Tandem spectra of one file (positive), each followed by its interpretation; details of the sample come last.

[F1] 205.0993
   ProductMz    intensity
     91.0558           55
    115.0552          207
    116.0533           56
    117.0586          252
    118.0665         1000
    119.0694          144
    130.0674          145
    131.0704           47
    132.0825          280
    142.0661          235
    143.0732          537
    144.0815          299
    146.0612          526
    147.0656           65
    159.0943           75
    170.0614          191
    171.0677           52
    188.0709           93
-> [M+H]+ of C11H12N2O2, probably Tryptophan, NC(Cc1c[nH]c2ccccc12)C(=O)O. Likely class: Indoles and derivatives. RT = 0.6 min.
Assigned peaks: 91.0558 C7H7+ (loss of C4H6N2O2) | 115.0552 C9H7+ (loss of C2H6N2O2) | 118.0665 C8H8N+ from *c1c[nH]c2ccccc12 | 132.0825 C9H10N+ from *Cc1c[nH]c2ccccc12 | 142.0661 C10H8N+ (loss of CH5NO2) | 144.0815 C10H10N+ (loss of CH3NO2) | 146.0612 C9H8NO+ (loss of C2H5NO) | 170.0614 C11H8NO+ (loss of H2O + NH3) | 188.0709 C11H10NO2+ (loss of NH3)
Candidates for C11H12N2O2 [M+H]+, with the chance of each: Tryptophan, NC(Cc1c[nH]c2ccccc12)C(=O)O: 0.71 | other: 0.29

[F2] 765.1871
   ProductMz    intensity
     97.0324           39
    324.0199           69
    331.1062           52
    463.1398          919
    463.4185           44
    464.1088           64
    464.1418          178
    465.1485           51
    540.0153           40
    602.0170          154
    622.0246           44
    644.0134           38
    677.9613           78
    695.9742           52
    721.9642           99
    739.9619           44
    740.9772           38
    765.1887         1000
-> [M+Na]+ of C32H38O20; a weak lead is Saluenin, CC1OC(OCC2OC(Oc3c(-c4ccc(O)c(O)c4)oc4cc(O)cc(O)c4c3=O)C(O)C(O)C2O)C(OC2OCC(O)C(O)C2O)C(O)C1O or something close to it. RT = 0.8 min.
Assigned peaks: 331.1062 C14H19O9+ | 465.1485 C15H29O16+ | 765.1887 C32H38NaO20+ (precursor)
Candidates for C32H38O20 [M+Na]+, with the chance of each: Helicianeoide B, CC1OC(Oc2c(-c3ccc(O)c(O)c3)oc3cc(O)cc(O)c3c2=O)C(OC2OC(COC3OCC(O)C(O)C3O)C(O)C(O)C2O)C(O)C1O: 0.07 | CC1OC(OCC2OC(Oc3c(-c4ccc(O)c(O)c4)oc4cc(O)cc(O)c4c3=O)C(OC3OCC(O)(CO)C3O)C(O)C2O)C(O)C(O)C1O: 0.05 | quercetin 3-(2G-xylosylrutinoside), CC1OC(OCC2OC(Oc3c(-c4ccc(O)c(O)c4)oc4cc(O)cc(O)c4c3=O)C(OC3OCC(O)C(O)C3O)C(O)C2O)C(O)C(O)C1O: 0.04 | Saluenin, CC1OC(OCC2OC(Oc3c(-c4ccc(O)c(O)c4)oc4cc(O)cc(O)c4c3=O)C(O)C(O)C2O)C(OC2OCC(O)C(O)C2O)C(O)C1O: 0.03 | other: 0.81

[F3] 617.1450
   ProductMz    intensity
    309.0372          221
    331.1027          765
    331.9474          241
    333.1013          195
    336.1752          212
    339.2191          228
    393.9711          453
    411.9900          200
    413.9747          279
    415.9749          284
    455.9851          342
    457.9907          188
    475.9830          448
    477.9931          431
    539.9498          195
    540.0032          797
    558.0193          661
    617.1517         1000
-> Composition C27H30NaO15+; not identified further. This scan alone may not settle the call. Some main peaks are unassigned, so the spectrum may be mixed. RT = 1.4 min

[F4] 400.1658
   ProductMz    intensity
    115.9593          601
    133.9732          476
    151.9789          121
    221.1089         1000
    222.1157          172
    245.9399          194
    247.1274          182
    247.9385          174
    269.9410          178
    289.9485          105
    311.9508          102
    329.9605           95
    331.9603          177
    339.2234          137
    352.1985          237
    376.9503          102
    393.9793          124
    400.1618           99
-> Ranked ion formulas (unconfirmed): C15H32NO7P2+, score 0.10. RT = 1.5 min

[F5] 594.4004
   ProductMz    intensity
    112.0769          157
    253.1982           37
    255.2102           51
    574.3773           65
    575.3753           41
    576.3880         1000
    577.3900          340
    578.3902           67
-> Composition C33H56NO8+; not identified further. This scan alone may not settle the call. RT = 1.7 min

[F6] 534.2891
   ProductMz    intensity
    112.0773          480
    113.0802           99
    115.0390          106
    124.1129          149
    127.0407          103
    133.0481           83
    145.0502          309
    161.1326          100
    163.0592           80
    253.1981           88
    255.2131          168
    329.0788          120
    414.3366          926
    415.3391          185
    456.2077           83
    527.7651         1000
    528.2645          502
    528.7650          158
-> Best ion formula, uncertain: C25H44NO11+. Some main peaks are unassigned, so the spectrum may be mixed. RT = 1.7 min

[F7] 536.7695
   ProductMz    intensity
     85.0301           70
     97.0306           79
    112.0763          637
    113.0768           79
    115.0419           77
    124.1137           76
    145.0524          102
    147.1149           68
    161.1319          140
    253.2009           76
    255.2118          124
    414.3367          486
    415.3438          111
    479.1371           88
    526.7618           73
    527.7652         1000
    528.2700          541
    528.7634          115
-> Small ions: 124.1137 C8H14N+, 85.0301 C4H5O2+. RT = 1.7 min

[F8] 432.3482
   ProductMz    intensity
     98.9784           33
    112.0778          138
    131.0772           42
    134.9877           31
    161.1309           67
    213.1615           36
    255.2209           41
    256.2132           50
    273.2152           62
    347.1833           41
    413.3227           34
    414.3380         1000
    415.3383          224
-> Ion C27H46NO3+, likely [M+H]+ of C27H45NO3; structure open. This scan alone may not settle the call. RT = 1.7 min.
Assigned peaks: 112.0778 C6H10NO+ | 414.3380 C27H44NO2+ (loss of H2O)
Candidates for C27H45NO3 [M+H]+, with the chance of each: CC1CNC2C(C)C3C(CC4C5CCC6CC(O)CCC6(C)C5CCC43C)OC2(O)C1: 0.10 | CC1CNC2(CC1O)OC1CC3C4CCC5CC(O)CCC5(C)C4CCC3(C)C1C2C: 0.06 | Peimine, CC1CCC2N(C1)CC1C3CC4C(CC(O)C5CC(O)CCC54C)C3CCC1C2(C)O: 0.04 | other: 0.80

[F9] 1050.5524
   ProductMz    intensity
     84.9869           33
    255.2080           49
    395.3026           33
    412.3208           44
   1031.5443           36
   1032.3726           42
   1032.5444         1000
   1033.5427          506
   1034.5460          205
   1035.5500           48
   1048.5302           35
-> Ion C50H84NO22+, likely [M+H]+ of C50H83NO22; structure open. This scan alone may not settle the call. RT = 1.7 min.
Assigned peaks: 1032.5444 C50H82NO21+ (loss of H2O)
Candidates for C50H83NO22 [M+H]+, with the chance of each: Lycoperoside H, CC1CNC2C(C)C3C(CC4C5CCC6CC(OC7OC(CO)C(OC8OC(CO)C(O)C(OC9OCC(O)C(O)C9O)C8OC8OC(CO)C(O)C(O)C8O)C(O)C7O)CCC6(C)C5CCC43C)OC2(O)C1: 0.15 | CC1CNC2(OC3CC4C5CCC6CC(OC7OC(CO)C(OC8OC(CO)C(O)C(OC9OCC(O)C(O)C9O)C8OC8OC(CO)C(O)C(O)C8O)C(O)C7O)CCC6(C)C5CCC4(C)C3C2C)C(O)C1 (in silico): 0.12 | other: 0.73

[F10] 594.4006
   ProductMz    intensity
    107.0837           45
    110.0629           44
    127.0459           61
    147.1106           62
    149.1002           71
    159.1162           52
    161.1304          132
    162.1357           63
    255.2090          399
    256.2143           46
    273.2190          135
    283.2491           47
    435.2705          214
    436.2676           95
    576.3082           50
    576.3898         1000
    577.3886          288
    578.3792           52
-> Best ion formula, uncertain: C33H56NO8+. This ion alone may not settle the call. RT = 2.0 min

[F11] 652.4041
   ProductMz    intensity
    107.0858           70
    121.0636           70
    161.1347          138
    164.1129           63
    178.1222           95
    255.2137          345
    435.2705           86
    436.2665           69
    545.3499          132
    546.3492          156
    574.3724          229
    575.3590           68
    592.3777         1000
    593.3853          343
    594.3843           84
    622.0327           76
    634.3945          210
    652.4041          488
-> Best ion formula, uncertain: C35H58NO10+. This scan alone may not settle the call. RT = 2.2 min

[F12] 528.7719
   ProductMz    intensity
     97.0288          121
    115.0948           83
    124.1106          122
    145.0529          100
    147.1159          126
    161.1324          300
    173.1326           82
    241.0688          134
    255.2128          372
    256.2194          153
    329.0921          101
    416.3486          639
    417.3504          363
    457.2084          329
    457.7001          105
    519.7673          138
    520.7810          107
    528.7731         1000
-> No confident match or formula. RT = 2.3 min

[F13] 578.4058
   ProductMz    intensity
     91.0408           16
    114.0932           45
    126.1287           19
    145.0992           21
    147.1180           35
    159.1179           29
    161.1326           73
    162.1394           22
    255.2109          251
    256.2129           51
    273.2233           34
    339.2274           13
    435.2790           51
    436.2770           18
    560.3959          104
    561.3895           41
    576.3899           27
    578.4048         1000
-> [M+H]+ of C33H55NO7; a weak lead is CC1CCC2(NC1)OC1CC3C4CCC5CC(OC6OC(CO)C(O)C(O)C6O)CCC5(C)C4CCC3(C)C1C2C or something close to it. RT = 2.3 min.
Assigned peaks: 91.0408 C3H7O3+ | 114.0932 C6H12NO+ | 126.1287 C8H16N+ | 147.1180 C11H15+ | 159.1179 C12H15+ | 161.1326 C12H17+ | 255.2109 C19H27+ | 273.2233 C19H29O+ | 435.2790 C25H39O6+ (loss of C8H17NO) | 560.3959 C33H54NO6+ (loss of H2O) | 578.4048 C33H56NO7+ (precursor)
Candidates for C33H55NO7 [M+H]+, with the chance of each: CC1CCC2(NC1)OC1CC3C4CCC5CC(OC6OC(CO)C(O)C(O)C6O)CCC5(C)C4CCC3(C)C1C2C: 0.69 | other: 0.31

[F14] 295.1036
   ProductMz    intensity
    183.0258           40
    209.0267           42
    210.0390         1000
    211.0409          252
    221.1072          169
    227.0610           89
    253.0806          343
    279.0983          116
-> Composition C11H19O9+; not identified further. This scan alone may not settle the call. RT = 2.3 min

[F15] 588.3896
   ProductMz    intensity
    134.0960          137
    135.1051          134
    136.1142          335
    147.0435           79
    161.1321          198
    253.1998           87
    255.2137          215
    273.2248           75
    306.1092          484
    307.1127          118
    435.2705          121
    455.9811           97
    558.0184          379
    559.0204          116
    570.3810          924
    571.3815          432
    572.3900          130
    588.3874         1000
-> Precursor loses H2O to 570.3810. Small ions: 136.1142 C9H14N+. RT = 2.4 min

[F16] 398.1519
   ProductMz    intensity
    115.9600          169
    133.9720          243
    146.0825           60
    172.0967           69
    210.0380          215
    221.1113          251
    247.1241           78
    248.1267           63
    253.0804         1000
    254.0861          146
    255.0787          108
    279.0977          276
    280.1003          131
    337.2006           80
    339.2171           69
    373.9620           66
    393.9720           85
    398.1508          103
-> Ion C21H24N3O3S+, likely [M+H]+ of C21H23N3O3S; structure open. This scan alone may not settle the call. RT = 2.5 min.
Assigned peaks: 146.0825 C6H12NO3+ | 172.0967 C8H14NO3+ | 210.0380 C13H8NS+ (loss of C8H16N2O3) | 221.1113 C12H17N2S+ (loss of C9H7NO3) | 247.1241 C17H15N2+ (loss of C4H9NO3S) | 253.0804 C15H13N2S+ (loss of C6H11NO3) | 255.0787 C14H11N2O3+ (loss of C7H13NS) | 279.0977 C17H15N2S+ (loss of C4H9NO3)
Candidates for C21H23N3O3S [M+H]+, with the chance of each: O=C(O)COCCN1CCN(C2=Nc3ccccc3Sc3ccccc32)CC1: 0.30 | O=COCOCCN1CCN(C2=Nc3ccccc3Sc3ccccc32)CC1: 0.10 | other: 0.60

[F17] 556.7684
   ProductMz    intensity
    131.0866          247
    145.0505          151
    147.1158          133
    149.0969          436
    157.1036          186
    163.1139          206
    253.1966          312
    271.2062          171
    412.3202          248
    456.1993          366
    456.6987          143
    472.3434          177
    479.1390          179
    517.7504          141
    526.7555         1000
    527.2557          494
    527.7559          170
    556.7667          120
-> Small ions: 163.1139 C11H15O+, 131.0866 C10H11+. RT = 2.6 min

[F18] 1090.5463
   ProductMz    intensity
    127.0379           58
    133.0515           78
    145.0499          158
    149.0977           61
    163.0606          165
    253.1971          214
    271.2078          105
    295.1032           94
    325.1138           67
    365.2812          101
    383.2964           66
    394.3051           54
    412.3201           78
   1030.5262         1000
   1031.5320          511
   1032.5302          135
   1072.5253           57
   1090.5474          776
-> Ion C52H84NO23+, likely [M+H]+ of C52H83NO23; structure open. RT = 2.6 min.
Assigned peaks: 133.0515 C5H9O4+ | 145.0499 C6H9O4+ | 149.0977 C10H13O+ | 163.0606 C6H11O5+ | 253.1971 C19H25+ | 271.2078 C19H27O+ | 295.1032 C11H19O9+ | 325.1138 C12H21O10+ | 383.2964 C26H39O2+ | 1030.5262 C50H80NO21+ (loss of C2H4O2) | 1090.5474 C52H84NO23+ (precursor)
Candidates for C52H83NO23 [M+H]+, with the chance of each: CC(=O)OC1CC(C)CNC12OC1CC3C4CC=C5CC(OC6OC(CO)C(OC7OC(CO)C(O)C(OC8OCC(O)C(O)C8O)C7OC7OC(CO)C(O)C(O)C7O)C(O)C6O)CCC5(C)C4CCC3(C)C1C2C (in silico): 0.20 | other: 0.80

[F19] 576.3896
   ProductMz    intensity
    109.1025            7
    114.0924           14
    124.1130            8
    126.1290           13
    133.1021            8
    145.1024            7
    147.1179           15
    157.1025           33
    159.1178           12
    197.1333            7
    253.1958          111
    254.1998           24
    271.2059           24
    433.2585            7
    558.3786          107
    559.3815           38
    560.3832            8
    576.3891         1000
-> [M+H]+ of C33H53NO7; a weak lead is 3beta-{O-glucopyranosyloxy}-22alphaN-spirosol-5-ene, CC1CCC2(NC1)OC1CC3C4CC=C5CC(OC6OC(CO)C(O)C(O)C6O)CCC5(C)C4CCC3(C)C1C2C or something close to it. Likely class: Steroids and steroid derivatives. RT = 2.7 min.
Assigned peaks: 109.1025 C8H13+ | 114.0924 C6H12NO+ | 124.1130 C8H14N+ | 126.1290 C8H16N+ | 133.1021 C10H13+ | 145.1024 C11H13+ | 147.1179 C11H15+ | 157.1025 C12H13+ | 159.1178 C12H15+ | 197.1333 C15H17+ | 253.1958 C19H25+ | 271.2059 C19H27O+ | 433.2585 C25H37O6+ (loss of C8H17NO) | 558.3786 C33H52NO6+ (loss of H2O) | 576.3891 C33H54NO7+ (precursor)
Candidates for C33H53NO7 [M+H]+, with the chance of each: 3beta-{O-glucopyranosyloxy}-22alphaN-spirosol-5-ene, CC1CCC2(NC1)OC1CC3C4CC=C5CC(OC6OC(CO)C(O)C(O)C6O)CCC5(C)C4CCC3(C)C1C2C: 0.57 | other: 0.43

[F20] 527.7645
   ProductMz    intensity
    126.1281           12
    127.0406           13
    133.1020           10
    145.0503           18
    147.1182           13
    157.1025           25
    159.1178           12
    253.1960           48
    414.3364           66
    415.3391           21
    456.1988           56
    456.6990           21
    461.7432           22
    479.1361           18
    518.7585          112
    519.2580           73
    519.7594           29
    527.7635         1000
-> Small ions: 159.1178 C12H15+, 157.1025 C12H13+, 147.1182 C11H15+, 133.1020 C10H13+, 126.1281 C8H16N+. RT = 2.7 min

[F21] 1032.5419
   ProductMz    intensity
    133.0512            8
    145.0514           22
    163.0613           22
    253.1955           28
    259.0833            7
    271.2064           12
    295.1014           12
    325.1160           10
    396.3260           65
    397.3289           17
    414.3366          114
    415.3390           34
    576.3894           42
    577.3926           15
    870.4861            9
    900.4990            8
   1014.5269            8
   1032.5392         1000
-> [M+H]+ of C50H81NO21; a weak lead is CC1CC(O)C2C(C)C3C(CC4C5CC=C6CC(OC7OC(CO)C(OC8OC(CO)C(O)C(OC9OCC(O)C(O)C9O)C8OC8OC(CO)C(O)C(O)C8O)C(O)C7O)CCC6(C)C5CCC43C)N2C1 or something close to it. Likely class: Steroids and steroid derivatives. RT = 2.7 min.
Assigned peaks: 133.0512 C5H9O4+ | 145.0514 C6H9O4+ | 163.0613 C6H11O5+ | 253.1955 C19H25+ | 259.0833 C11H15O7+ | 271.2064 C19H27O+ | 325.1160 C12H21O10+ | 870.4861 C44H72NO16+ (loss of C6H10O5) | 900.4990 C45H74NO17+ (loss of C5H8O4) | 1014.5269 C50H80NO20+ (loss of H2O) | 1032.5392 C50H82NO21+ (precursor)
Candidates for C50H81NO21 [M+H]+, with the chance of each: Dehydrotomatine, CC1CCC2(NC1)OC1CC3C4CC=C5CC(OC6OC(CO)C(OC7OC(CO)C(O)C(OC8OCC(O)C(O)C8O)C7OC7OC(CO)C(O)C(O)C7O)C(O)C6O)CCC5(C)C4CCC3(C)C1C2C: 0.29 | CC1CCC2(C)C(=NC1)OC1CC3C4CCC5CC(OC6OC(CO)C(OC7OC(CO)C(O)C(OC8OCC(O)C(O)C8O)C7OC7OC(CO)C(O)C(O)C7O)C(O)C6O)CCC5(C)C4CCC3(C)C12: 0.09 | CC1CC(O)C2C(C)C3C(CC4C5CC=C6CC(OC7OC(CO)C(OC8OC(CO)C(O)C(OC9OCC(O)C(O)C9O)C8OC8OC(CO)C(O)C(O)C8O)C(O)C7O)CCC6(C)C5CCC43C)N2C1: 0.06 | other: 0.56

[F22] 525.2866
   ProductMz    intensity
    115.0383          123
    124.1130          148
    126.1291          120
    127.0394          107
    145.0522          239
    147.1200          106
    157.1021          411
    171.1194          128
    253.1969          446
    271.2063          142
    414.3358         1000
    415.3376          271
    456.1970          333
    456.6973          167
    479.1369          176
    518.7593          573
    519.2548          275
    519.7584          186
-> Small ions: 157.1021 C12H13+, 126.1291 C8H16N+, 124.1130 C8H14N+. RT = 2.7 min

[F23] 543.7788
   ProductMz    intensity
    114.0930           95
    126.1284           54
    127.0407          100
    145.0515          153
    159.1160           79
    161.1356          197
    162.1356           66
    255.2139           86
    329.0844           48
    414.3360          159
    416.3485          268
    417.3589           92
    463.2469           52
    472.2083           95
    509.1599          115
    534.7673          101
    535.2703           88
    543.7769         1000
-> Small ions: 126.1284 C8H16N+, 114.0930 C6H12NO+. RT = 2.7 min

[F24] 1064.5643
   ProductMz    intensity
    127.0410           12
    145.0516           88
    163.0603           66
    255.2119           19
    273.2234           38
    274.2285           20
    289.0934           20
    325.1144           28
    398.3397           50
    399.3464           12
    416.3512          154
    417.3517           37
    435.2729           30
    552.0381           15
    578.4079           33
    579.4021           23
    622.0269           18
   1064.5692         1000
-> Best ion formula, uncertain: C51H84NO22+. The selected precursor is its M+2 isotope peak. RT = 2.7 min

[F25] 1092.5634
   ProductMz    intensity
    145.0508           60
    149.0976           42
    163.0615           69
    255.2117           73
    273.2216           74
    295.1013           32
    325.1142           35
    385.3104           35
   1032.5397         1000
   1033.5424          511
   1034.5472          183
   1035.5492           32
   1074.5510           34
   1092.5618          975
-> Best ion formula, uncertain: C52H86NO23+. RT = 2.7 min.
Assigned peaks: 145.0508 C6H9O4+ | 149.0976 C10H13O+ | 163.0615 C6H11O5+ | 255.2117 C19H27+ | 273.2216 C19H29O+ | 1032.5397 C50H82NO21+ (loss of C2H4O2) | 1092.5618 C52H86NO23+ (precursor)
Candidates for C52H85NO23 [M+H]+, with the chance of each: CC(=O)OC1CC(C)CNC12OC1CC3C4CCC5CC(OC6OC(CO)C(OC7OC(CO)C(O)C(OC8OCC(O)C(O)C8O)C7OC7OC(CO)C(O)C(O)C7O)C(O)C6O)CCC5(C)C4CCC3(C)C1C2C: 0.40 | other: 0.60

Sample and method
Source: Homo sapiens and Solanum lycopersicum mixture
MS platform: maXis
This injection: material: mixture of human serum (NIST SRM 1950), human fecal extracts and tomato seedling extract; serum percent: 75; extract: 70/30 methanol/water, SPE Oasis HLB
Study: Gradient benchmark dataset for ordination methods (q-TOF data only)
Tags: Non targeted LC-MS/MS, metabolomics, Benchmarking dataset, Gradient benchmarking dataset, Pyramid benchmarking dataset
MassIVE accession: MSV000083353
